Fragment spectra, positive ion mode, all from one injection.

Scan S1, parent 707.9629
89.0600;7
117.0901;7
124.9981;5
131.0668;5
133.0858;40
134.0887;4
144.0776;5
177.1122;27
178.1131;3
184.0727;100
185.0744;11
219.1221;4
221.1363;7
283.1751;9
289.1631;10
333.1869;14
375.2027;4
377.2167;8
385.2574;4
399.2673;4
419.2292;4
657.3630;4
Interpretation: Low-mass fragments fit 133.0858 C6H13O3+, 89.0600 C4H9O2+. Often a marker: 133.0858 (polyethylene glycol unit); isomers are possible. RT 7.0 min.

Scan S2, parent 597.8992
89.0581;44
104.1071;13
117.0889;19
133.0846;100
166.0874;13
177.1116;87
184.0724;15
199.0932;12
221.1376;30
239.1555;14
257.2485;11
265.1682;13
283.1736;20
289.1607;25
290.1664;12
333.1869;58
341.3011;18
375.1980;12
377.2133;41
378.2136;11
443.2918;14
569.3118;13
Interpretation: Low-mass fragments fit 104.1071 C5H14NO+, 89.0581 C4H9O2+. Often a marker: 89.0581 (polyethylene glycol unit); isomers are possible. RT 7.1 min.

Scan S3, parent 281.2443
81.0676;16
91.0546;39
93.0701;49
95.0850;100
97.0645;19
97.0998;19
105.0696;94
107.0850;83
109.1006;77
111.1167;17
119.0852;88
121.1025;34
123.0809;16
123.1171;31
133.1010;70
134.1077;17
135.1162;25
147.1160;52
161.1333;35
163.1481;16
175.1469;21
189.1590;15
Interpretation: Low-mass fragments fit 97.0998 C7H13+. RT 7.9 min.

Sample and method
Organism or sample type: Homo sapiens
Instrument: maXis
Sample metadata: material: plasma
Project: S aureus infection biomarkers
Accession: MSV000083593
